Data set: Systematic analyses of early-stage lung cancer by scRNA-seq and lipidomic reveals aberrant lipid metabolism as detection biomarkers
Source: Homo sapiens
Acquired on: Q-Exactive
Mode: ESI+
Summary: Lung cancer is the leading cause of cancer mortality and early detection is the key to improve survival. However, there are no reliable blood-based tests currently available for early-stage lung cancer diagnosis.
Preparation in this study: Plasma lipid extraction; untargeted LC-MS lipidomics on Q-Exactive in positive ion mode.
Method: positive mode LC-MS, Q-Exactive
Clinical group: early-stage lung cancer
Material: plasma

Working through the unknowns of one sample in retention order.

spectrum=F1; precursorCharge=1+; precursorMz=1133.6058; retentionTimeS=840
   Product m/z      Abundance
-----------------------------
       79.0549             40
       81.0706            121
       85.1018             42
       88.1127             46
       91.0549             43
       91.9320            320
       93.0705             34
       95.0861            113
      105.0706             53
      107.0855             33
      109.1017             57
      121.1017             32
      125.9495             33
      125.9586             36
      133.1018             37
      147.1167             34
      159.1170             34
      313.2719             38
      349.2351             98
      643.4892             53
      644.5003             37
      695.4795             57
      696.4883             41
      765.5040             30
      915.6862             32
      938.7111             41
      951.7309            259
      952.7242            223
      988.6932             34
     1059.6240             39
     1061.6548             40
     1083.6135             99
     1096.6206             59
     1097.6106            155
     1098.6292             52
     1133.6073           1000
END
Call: By mass alone: 133.1018 C10H13+, 121.1017 C9H13+, 109.1017 C8H13+, 105.0706 C8H9+, 95.0861 C7H11+, 93.0705 C7H9+, 91.0549 C7H7+, 88.1127 C5H14N+, 85.1018 C6H13+, 81.0706 C6H9+, 79.0549 C6H7+.

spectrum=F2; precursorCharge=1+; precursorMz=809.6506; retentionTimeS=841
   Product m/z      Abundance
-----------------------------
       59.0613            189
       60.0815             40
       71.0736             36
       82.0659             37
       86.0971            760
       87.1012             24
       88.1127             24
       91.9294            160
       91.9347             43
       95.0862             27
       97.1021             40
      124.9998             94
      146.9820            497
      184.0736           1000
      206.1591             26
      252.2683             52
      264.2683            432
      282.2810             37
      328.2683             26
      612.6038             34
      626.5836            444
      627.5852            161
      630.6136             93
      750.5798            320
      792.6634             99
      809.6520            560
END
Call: Best ion formula, uncertain: C45H91N2NaO6P+.
Assigned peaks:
809.6520 precursor
750.5798 C42H82NNaO6P+ (loss of C3H9N)
252.2683 C17H34N+
86.0971 C5H12N+
60.0815 C3H10N+
59.0613 C2H7N2+

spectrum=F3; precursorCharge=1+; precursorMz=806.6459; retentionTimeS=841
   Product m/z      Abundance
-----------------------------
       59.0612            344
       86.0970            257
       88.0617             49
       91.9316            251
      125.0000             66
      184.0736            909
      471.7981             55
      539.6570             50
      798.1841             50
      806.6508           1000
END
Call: By mass alone: 86.0970 C5H12N+, 59.0612 C2H7N2+.

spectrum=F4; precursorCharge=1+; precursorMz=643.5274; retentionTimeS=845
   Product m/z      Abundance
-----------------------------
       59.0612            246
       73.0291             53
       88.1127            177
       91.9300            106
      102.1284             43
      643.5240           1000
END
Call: By mass alone: 102.1284 C6H16N+, 88.1127 C5H14N+, 73.0291 C3H5O2+, 59.0612 C2H7N2+.

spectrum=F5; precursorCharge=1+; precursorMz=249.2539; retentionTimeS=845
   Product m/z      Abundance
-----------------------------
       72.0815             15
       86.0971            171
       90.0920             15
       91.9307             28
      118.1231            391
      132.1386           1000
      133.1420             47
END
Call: By mass alone: 132.1386 C7H18NO+, 118.1231 C6H16NO+.

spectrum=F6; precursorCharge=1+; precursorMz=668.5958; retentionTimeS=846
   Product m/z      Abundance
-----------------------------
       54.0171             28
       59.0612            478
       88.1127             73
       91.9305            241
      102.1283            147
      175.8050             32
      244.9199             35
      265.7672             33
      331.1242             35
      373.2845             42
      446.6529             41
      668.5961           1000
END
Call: Composition C42H79NNaO3+; not identified further. Another ion of the same compound would help confirm this.

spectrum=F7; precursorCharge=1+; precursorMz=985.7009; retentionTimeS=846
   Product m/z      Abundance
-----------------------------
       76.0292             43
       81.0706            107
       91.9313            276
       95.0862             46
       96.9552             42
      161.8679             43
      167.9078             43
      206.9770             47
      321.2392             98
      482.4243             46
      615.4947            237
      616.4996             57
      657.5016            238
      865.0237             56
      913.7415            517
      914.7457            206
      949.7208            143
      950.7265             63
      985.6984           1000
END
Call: By mass alone: 95.0862 C7H11+, 81.0706 C6H9+.

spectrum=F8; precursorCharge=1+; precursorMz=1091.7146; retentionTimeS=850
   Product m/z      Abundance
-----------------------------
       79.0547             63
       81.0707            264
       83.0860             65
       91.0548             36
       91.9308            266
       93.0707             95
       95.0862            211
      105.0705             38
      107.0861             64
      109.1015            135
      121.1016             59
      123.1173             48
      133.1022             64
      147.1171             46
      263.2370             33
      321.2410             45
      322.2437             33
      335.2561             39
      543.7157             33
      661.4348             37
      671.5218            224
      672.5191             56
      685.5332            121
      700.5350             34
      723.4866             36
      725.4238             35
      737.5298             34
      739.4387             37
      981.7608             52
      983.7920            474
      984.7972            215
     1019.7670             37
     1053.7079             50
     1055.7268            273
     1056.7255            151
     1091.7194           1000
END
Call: By mass alone: 147.1171 C11H15+, 133.1022 C10H13+, 123.1173 C9H15+, 121.1016 C9H13+, 109.1015 C8H13+, 107.0861 C8H11+, 105.0705 C8H9+, 95.0862 C7H11+, 93.0707 C7H9+, 91.0548 C7H7+, 83.0860 C6H11+, 81.0707 C6H9+, 79.0547 C6H7+.

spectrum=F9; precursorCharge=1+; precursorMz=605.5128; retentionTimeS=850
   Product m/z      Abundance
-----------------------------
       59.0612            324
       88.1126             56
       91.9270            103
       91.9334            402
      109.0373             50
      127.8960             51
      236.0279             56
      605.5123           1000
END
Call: Best ion formula, uncertain: C36H70NaO5+. Another ion of the same compound would help confirm this.

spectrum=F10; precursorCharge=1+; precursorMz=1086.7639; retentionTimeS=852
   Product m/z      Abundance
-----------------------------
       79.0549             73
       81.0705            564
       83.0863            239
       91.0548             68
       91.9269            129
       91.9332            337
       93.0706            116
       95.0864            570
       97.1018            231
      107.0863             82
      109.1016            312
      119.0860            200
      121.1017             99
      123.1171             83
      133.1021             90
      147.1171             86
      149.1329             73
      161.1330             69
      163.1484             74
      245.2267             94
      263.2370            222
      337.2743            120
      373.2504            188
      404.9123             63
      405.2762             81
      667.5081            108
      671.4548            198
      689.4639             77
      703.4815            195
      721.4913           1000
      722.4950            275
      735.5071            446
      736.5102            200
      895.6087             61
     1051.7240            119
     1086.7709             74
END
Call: By mass alone: 161.1330 C12H17+, 149.1329 C11H17+, 147.1171 C11H15+, 133.1021 C10H13+, 123.1171 C9H15+, 121.1017 C9H13+, 119.0860 C9H11+, 109.1016 C8H13+, 107.0863 C8H11+, 97.1018 C7H13+, 95.0864 C7H11+, 93.0706 C7H9+, 91.0548 C7H7+, 83.0863 C6H11+, 81.0705 C6H9+, 79.0549 C6H7+.

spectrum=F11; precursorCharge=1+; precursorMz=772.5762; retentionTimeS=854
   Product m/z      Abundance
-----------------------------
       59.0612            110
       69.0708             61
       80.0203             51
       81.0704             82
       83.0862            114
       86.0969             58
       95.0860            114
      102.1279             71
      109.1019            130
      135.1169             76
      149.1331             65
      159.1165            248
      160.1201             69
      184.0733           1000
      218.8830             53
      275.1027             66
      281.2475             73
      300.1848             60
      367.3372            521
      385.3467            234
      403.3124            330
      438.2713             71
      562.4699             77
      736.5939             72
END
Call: By mass alone: 149.1331 C11H17+, 109.1019 C8H13+, 102.1279 C6H16N+, 95.0860 C7H11+, 86.0969 C5H12N+, 83.0862 C6H11+, 81.0704 C6H9+, 69.0708 C5H9+, 59.0612 C2H7N2+.

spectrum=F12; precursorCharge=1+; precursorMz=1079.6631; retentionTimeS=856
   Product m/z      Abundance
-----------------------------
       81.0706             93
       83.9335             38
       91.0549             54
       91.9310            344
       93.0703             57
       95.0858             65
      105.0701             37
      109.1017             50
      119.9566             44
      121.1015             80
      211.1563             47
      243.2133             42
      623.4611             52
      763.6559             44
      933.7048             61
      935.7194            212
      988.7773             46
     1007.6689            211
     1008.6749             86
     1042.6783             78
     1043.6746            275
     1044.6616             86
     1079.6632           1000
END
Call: By mass alone: 121.1015 C9H13+, 109.1017 C8H13+, 105.0701 C8H9+, 95.0858 C7H11+, 93.0703 C7H9+, 91.0549 C7H7+, 81.0706 C6H9+.

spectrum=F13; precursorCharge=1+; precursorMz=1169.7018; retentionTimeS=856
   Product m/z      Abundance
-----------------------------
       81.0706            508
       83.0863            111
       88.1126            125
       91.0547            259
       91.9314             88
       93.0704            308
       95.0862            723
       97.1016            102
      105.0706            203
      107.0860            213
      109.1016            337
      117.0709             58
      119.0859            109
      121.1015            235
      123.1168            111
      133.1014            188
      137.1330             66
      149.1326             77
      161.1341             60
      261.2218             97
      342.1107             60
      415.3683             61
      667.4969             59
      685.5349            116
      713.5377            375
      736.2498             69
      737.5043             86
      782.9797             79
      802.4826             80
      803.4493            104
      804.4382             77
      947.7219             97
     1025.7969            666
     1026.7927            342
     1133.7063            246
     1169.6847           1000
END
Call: By mass alone: 161.1341 C12H17+, 137.1330 C10H17+, 133.1014 C10H13+, 121.1015 C9H13+, 119.0859 C9H11+, 117.0709 C9H9+, 109.1016 C8H13+, 107.0860 C8H11+, 105.0706 C8H9+, 97.1016 C7H13+, 95.0862 C7H11+, 93.0704 C7H9+, 91.0547 C7H7+, 88.1126 C5H14N+, 83.0863 C6H11+, 81.0706 C6H9+.

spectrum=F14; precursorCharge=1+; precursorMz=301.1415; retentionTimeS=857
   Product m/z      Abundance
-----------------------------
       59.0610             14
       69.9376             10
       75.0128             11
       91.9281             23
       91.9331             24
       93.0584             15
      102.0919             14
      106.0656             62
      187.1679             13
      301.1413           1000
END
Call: By mass alone: 106.0656 C7H8N+, 59.0610 C2H7N2+.

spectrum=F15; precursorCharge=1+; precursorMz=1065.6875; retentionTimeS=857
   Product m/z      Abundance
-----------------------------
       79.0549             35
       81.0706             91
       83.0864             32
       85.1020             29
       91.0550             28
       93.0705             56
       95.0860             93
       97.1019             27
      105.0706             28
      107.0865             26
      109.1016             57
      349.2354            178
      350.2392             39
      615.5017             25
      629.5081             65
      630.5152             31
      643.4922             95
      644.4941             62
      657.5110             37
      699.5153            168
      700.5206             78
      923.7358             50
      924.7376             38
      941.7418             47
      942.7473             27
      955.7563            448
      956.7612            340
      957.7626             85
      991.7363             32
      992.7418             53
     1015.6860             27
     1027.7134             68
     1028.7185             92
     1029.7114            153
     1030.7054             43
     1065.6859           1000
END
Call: Losses from the precursor: HCl to 1029.7114. By mass alone: 109.1016 C8H13+, 107.0865 C8H11+, 105.0706 C8H9+, 97.1019 C7H13+, 95.0860 C7H11+, 93.0705 C7H9+, 91.0550 C7H7+, 85.1020 C6H13+, 83.0864 C6H11+, 81.0706 C6H9+, 79.0549 C6H7+.

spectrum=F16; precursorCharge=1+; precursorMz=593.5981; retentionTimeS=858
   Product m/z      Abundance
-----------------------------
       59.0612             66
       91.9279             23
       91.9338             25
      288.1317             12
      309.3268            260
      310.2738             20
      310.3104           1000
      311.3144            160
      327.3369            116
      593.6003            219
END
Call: [M+H]+ of C38H76N2O2; probably CCCCCCCCCCCCCCCCCC(=O)NCCNC(=O)CCCCCCCCCCCCCCCCC or a near isomer.
Possible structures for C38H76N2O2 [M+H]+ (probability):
0.75 CCCCCCCCCCCCCCCCCC(=O)NCCNC(=O)CCCCCCCCCCCCCCCCC
0.25 none of these
Assigned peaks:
593.6003 precursor
327.3369 C20H43N2O+
310.3104 C20H40NO+
309.3268 C20H41N2+
59.0612 C2H7N2+
